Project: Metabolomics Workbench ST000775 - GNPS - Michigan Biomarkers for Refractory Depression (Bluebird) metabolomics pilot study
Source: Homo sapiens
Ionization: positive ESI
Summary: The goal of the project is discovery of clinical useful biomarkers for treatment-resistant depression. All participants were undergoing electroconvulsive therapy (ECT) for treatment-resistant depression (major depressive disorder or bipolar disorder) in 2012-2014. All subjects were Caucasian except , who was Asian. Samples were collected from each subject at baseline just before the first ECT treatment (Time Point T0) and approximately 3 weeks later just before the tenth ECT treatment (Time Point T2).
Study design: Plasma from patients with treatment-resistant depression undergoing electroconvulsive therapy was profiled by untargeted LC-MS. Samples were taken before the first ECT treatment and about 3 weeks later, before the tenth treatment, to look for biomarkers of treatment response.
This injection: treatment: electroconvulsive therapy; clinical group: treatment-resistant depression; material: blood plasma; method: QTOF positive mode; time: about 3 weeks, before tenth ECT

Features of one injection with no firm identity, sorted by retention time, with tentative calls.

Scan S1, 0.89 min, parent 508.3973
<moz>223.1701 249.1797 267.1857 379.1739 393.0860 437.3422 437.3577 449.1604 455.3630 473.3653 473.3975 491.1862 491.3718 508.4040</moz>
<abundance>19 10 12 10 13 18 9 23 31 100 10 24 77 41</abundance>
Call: Ion formula probably C30H54NO5+. (p = 0.54).
Peak assignments: 223.1701: C14H23O2+; 437.3422: C30H45O2+ (loss of H9NO3); 473.3653: C30H49O4+ (loss of H2O + NH3); 491.3718: C30H51O5+ (loss of NH3); 508.4040: C30H54NO5+ precursor

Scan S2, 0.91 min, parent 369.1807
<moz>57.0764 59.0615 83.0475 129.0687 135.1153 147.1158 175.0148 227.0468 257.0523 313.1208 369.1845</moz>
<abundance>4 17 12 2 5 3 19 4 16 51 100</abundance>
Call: Ion formula probably C21H25N2O4+. (p = 0.73).
Peak assignments: 59.0615: C2H7N2+; 227.0468: C12H7N2O3+; 313.1208: C17H17N2O4+ (loss of C4H8); 369.1845: C21H25N2O4+ precursor

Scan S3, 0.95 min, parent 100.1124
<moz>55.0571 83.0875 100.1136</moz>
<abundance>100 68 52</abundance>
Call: Ion formula C6H14N+; adduct and structure open.

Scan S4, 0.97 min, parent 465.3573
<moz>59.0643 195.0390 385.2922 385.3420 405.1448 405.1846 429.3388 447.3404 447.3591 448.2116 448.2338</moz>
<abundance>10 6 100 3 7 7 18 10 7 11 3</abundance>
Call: Ion formula probably C28H49O5+. A better scan would help confirm this.

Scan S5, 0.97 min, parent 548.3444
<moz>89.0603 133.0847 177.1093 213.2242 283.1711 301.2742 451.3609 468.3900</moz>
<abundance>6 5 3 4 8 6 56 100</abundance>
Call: Ion formula probably C24H54NO10S+.

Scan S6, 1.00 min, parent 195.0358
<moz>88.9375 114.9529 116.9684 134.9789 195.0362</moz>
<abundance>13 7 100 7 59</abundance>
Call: Likely inorganic or metal-containing ion. (p = 0.80)

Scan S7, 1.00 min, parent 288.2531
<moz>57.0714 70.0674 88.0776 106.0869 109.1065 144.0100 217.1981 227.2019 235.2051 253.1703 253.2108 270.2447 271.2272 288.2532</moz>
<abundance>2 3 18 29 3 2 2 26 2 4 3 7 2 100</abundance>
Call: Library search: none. No confident formula. Neutral losses: H2O to 270.2447. Low-mass fragments fit 106.0869 C4H12NO2+.

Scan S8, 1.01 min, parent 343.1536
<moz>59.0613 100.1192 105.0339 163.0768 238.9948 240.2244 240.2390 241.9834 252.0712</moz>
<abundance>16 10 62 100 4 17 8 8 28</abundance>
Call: [M+H]+ of C20H22O5; probably Di(propylene glycol) dibenzoate, CC(COCC(C)OC(=O)c1ccccc1)OC(=O)c1ccccc1 or a near isomer. (p = 0.72).
Peak assignments: 105.0339: C7H5O+; 163.0768: C10H11O2+
Ranked candidates for C20H22O5 [M+H]+: Di(propylene glycol) dibenzoate, CC(COCC(C)OC(=O)c1ccccc1)OC(=O)c1ccccc1, p=0.50; 2-(2-benzoyloxypropoxy)propyl benzoate, CC(COC(=O)c1ccccc1)OCC(C)OC(=O)c1ccccc1, p=0.24; 3-(3-benzoyloxypropoxy)propyl benzoate, O=C(OCCCOCCCOC(=O)c1ccccc1)c1ccccc1, p=0.13; other, p=0.13

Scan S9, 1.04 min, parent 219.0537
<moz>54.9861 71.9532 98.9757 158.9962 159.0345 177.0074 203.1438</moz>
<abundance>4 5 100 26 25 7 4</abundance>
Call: Likely metal adduct ion. (p = 0.60)

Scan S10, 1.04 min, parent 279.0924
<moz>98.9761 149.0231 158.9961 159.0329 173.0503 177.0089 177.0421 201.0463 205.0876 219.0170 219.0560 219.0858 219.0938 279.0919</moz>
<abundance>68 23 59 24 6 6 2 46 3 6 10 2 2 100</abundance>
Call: Ion formula C18H16OP+; adduct and structure open. Some main peaks are unassigned, so the spectrum may be mixed.

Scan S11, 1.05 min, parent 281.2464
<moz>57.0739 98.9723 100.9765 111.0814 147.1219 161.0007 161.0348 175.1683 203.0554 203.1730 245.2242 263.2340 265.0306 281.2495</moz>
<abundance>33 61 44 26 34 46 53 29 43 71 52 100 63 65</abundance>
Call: Ion formula probably C18H33O2+. Some main peaks are unassigned, so the spectrum may be mixed.

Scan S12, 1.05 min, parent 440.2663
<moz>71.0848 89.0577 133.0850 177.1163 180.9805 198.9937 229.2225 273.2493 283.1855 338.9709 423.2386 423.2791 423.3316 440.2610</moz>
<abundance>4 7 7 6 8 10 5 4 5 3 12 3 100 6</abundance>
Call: Ion formula probably C20H42NO7S+. A better scan would help confirm this.

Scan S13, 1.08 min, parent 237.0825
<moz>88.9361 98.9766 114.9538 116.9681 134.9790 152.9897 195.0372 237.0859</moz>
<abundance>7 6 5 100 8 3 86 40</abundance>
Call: Reads as calcium adduct ion (CaC8H21O3S+). (p = 0.93)

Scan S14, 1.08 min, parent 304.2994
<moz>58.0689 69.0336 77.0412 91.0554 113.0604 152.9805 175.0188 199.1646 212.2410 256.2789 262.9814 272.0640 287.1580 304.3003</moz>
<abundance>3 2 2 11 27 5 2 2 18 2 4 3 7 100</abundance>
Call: Ion formula probably C21H38N+. This spectrum alone may not be enough to confirm it.

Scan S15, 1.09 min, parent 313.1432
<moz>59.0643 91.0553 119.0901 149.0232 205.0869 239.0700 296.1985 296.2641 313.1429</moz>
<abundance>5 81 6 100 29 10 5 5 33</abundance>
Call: [M+H]+ of C19H20O4; probably Benzyl butyl phthalate, CCCCOC(=O)c1ccccc1C(=O)OCc1ccccc1 or a near isomer. Class: Benzene and substituted derivatives. (p = 0.81).
Peak assignments: 91.0553: C7H7+; 149.0232: C8H5O3+; 205.0869: C12H13O3+; 239.0700: C15H11O3+ (loss of C4H10O); 313.1429: C19H21O4+ precursor
Ranked candidates for C19H20O4 [M+H]+: Benzyl butyl phthalate, CCCCOC(=O)c1ccccc1C(=O)OCc1ccccc1, p=0.45; other, p=0.55

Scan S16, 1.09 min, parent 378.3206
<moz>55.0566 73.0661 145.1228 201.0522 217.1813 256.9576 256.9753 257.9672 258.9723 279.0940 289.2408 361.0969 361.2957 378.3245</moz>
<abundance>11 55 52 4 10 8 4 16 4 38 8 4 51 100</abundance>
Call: Ion formula probably C20H44NO5+.

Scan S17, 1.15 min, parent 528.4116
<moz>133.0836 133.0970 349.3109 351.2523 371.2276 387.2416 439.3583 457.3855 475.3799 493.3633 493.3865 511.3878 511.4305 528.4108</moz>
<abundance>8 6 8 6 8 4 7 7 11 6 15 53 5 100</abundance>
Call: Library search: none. No confident formula. Neutral losses: NH3 to 511.3878. Low-mass fragments fit 133.0970 C5H13N2O2+.

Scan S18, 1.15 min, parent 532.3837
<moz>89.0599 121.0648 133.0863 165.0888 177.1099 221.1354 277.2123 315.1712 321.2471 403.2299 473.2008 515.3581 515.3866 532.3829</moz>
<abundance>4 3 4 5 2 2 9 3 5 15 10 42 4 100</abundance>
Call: Ion formula C28H54NO8+; adduct and structure open. A better scan would help confirm this.

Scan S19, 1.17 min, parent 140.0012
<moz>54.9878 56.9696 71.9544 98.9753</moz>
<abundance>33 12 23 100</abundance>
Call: Likely inorganic or metal-containing ion. (p = 0.80)

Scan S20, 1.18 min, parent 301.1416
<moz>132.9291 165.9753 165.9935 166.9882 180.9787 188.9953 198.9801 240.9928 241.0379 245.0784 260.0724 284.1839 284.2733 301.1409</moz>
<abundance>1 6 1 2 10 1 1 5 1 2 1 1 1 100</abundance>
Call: Ion formula probably C16H22NaO4+.

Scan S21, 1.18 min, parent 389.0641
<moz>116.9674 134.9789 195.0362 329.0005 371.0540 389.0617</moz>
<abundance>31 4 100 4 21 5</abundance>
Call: Possibly a dimer of the ion at 195.0362. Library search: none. No confident formula. Neutral losses: H2O to 371.0540.

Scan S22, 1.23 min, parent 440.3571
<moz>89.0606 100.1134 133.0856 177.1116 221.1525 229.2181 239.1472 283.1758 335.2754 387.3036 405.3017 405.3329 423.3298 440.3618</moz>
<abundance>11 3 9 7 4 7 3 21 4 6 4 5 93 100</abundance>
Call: [M+NH4]+ of C22H46O7; a weak lead is CCCCCCCCCCOCCOCCOCCOCCOCCOCCO or something close to it. (p = 0.58).
Peak assignments: 89.0606: C4H9O2+; 133.0856: C6H13O3+; 177.1116: C8H17O4+; 229.2181: C14H29O2+; 283.1758: C12H27O7+; 423.3298: C22H47O7+ (loss of NH3); 440.3618: C22H50NO7+ precursor
Ranked candidates for C22H46O7 [M+NH4]+: CCCCCCCCCCOCCOCCOCCOCCOCCOCCO, p=0.58; CC(C)CCCCCCCOCCOCCOCCOCCOCCOCCO, p=0.05; CCCCCC(CCC)COCCOCCOCCOCCOCCOCCO, p=0.03; other, p=0.34

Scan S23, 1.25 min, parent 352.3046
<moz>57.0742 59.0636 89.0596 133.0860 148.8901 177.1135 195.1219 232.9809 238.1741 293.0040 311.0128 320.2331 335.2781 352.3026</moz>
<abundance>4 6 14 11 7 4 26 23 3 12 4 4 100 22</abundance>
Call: Ion formula probably C18H42NO5+. This spectrum alone may not be enough to confirm it. (p = 0.54).
Peak assignments: 195.1219: C8H19O5+; 335.2781: C18H39O5+ (loss of NH3); 352.3026: C18H42NO5+ precursor
Ranked candidates for C18H38O5 [M+NH4]+: 2-[2-[2-(2-decoxyethoxy)ethoxy]ethoxy]ethanol, CCCCCCCCCCOCCOCCOCCOCCO, p=0.14; 2-[2-[2-(2-decan-2-yloxyethoxy)ethoxy]ethoxy]ethanol, CCCCCCCCC(C)OCCOCCOCCOCCO, p=0.08; other, p=0.78

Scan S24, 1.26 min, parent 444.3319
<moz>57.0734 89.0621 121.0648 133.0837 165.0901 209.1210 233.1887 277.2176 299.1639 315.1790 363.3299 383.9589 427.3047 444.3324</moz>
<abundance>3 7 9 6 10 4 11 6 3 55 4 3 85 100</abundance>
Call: [M+NH4]+ of C24H42O6, probably CC(C)(C)CC(C)(C)c1ccc(OCCOCCOCCOCCOCCO)cc1. (p = 0.76).
Peak assignments: 121.0648: C8H9O+; 165.0901: C10H13O2+; 233.1887: C16H25O+ from *CCOc1ccc(C(C)(C)CC(C)(C)C)cc1; 315.1790: C16H27O6+ from *c1ccc(OCCOCCOCCOCCOCCO)cc1; 427.3047: C24H43O6+ (loss of NH3); 444.3324: C24H46NO6+ precursor
Ranked candidates for C24H42O6 [M+NH4]+: CC(C)(C)CC(C)(C)c1ccc(OCCOCCOCCOCCOCCO)cc1, p=0.76; other, p=0.24

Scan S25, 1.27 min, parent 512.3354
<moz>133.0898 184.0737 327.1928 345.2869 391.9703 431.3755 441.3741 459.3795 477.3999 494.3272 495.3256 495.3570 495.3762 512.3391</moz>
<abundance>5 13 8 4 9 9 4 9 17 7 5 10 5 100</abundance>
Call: Ion formula C24H51NO8P+; adduct and structure open. A better scan would help confirm this.

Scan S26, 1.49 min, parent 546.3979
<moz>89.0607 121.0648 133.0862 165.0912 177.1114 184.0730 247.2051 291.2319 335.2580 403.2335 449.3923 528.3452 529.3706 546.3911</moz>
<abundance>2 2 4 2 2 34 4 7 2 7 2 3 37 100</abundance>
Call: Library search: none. No confident formula. Neutral losses: NH3 to 529.3706. Low-mass fragments fit 89.0607 C4H9O2+.

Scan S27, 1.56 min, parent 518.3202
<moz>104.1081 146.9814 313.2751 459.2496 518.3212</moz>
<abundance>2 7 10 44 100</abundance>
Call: Tentatively the lipid LPC 16:0 (C24H50NO7P, [M+Na]+). (p = 0.63).
Peak assignments: 104.1081: C5H14NO+; 146.9814: C2H5NaO4P+; 313.2751: C19H37O3+; 459.2496: C21H41NaO7P+ (loss of C3H9N); 518.3212: C24H50NNaO7P+ precursor

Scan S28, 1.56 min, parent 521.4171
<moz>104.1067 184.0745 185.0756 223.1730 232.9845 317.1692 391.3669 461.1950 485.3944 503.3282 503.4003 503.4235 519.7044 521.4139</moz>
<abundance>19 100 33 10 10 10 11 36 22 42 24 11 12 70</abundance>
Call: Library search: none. No confident formula. Low-mass fragments fit 104.1067 C5H14NO+. Possible markers: 104.1067 (choline).

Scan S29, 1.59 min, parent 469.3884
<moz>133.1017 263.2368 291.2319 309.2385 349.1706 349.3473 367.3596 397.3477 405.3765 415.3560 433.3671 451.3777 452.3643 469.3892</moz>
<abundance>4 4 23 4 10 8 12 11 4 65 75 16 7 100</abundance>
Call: Likely formula C28H52O5 ([M+H]+, ion C28H53O5+). (p = 0.86).
Peak assignments: 133.1017: C10H13+; 263.2368: C18H31O+; 349.3473: C24H45O+; 367.3596: C24H47O2+; 397.3477: C28H45O+ (loss of H8O4); 415.3560: C28H47O2+ (loss of 3 H2O); 433.3671: C28H49O3+ (loss of 2 H2O); 451.3777: C28H51O4+ (loss of H2O); 469.3892: C28H53O5+ precursor
